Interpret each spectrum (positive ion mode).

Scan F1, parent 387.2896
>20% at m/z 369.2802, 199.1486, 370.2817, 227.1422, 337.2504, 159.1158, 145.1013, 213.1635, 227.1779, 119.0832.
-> The ion is C25H39O3+. Class: Steroids and steroid derivatives. Elutes at 357 s.
Fragment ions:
- 337.2504 C24H33O+ (loss of CH6O2)
- 227.1779 C17H23+ (loss of C8H16O3)
- 227.1422 C16H19O+ (loss of C9H20O2)
- 213.1635 C16H21+ (loss of C9H18O3)
- 159.1158 C12H15+
- 145.1013 C11H13+

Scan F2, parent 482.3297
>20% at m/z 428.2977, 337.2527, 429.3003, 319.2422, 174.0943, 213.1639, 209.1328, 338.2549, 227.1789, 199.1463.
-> [M+H]+ of C27H47NO4S; best candidate, uncertain: CSCCNC(=O)CCC(C)C1CCC2C3C(O)CC4CC(O)CCC4(C)C3CC(O)C12C. Class: Steroids and steroid derivatives. Elutes at 325 s.
Structure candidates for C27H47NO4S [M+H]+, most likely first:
- 0.52 CSCCNC(=O)CCC(C)C1CCC2C3C(O)CC4CC(O)CCC4(C)C3CC(O)C12C
- 0.09 CSCCNC(=O)CCC(C)C1CCC2C3C(O)C(O)C4CC(O)CCC4(C)C3CCC12C
- 0.39 other
Fragment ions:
- 429.3003 C24H45O4S+ (loss of C3H3N)
- 428.2977 C27H42NOS+ (loss of 3 H2O)
- 337.2527 C24H33O+ (loss of C3H15NO3S)
- 319.2422 C24H31+ (loss of C3H17NO4S)
- 227.1789 C17H23+
- 213.1639 C16H21+
- 209.1328 C16H17+
- 174.0943 C8H16NOS+

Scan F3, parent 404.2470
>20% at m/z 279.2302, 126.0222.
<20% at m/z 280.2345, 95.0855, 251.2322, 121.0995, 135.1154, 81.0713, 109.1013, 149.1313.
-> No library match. No confident formula. Fragments with one fitting formula: 109.1013 C8H13+, 95.0855 C7H11+. Elutes at 346 s.

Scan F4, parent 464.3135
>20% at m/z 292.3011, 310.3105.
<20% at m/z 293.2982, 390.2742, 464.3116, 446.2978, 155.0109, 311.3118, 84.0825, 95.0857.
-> The ion is C23H47NO6P+. This scan alone may not settle the call. Elutes at 407 s.

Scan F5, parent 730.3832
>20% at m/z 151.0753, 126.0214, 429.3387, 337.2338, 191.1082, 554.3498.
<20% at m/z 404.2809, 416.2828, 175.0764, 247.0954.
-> Ion formula probably C36H60NO12S+. This scan alone may not settle the call. Elutes at 355 s.
Structure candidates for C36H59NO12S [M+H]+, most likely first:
- 0.10 Cc1c(OC2OC(C(=O)O)C(O)C(O)C2O)cc2c(c1C)OC(C)(CCCC(C)CCCC(C)CCCC(C)C(=O)NCCS(=O)(=O)O)CC2 (in silico)
- 0.90 other
Fragment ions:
- 554.3498 C30H52NO6S+ (loss of C6H8O6)
- 429.3387 C25H49O3S+
- 416.2828 C22H42NO4S+
- 404.2809 C21H42NO4S+
- 247.0954 C14H15O4+
- 151.0753 C9H11O2+
- 126.0214 C2H8NO3S+

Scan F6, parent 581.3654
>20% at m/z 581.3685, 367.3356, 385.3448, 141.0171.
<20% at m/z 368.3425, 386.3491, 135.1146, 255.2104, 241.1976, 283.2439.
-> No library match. No confident formula. Elutes at 406 s.

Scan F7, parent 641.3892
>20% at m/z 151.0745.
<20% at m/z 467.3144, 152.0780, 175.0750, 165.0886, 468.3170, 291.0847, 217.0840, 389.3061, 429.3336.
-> Ion formula probably C34H57O11+. Another ion of the same compound would help confirm this. Elutes at 355 s.
Fragment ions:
- 429.3336 C28H45O3+
- 291.0847 C15H15O6+
- 175.0750 C11H11O2+
- 151.0745 C9H11O2+

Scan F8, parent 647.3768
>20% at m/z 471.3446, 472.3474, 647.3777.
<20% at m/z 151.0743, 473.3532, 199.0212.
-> Ion C34H56NaO10+, likely [M+Na]+ of C34H56O10; structure open. Elutes at 386 s.
Fragment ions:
- 647.3777 C34H56NaO10+ (precursor)
- 151.0743 C9H11O2+

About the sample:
Sample origin: Mus musculus
Mass spectrometer: impact
Study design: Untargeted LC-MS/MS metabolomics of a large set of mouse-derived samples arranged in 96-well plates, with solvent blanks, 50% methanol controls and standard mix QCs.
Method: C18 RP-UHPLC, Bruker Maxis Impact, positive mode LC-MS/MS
Keywords: GNPS, Metabolomics, mus musculus
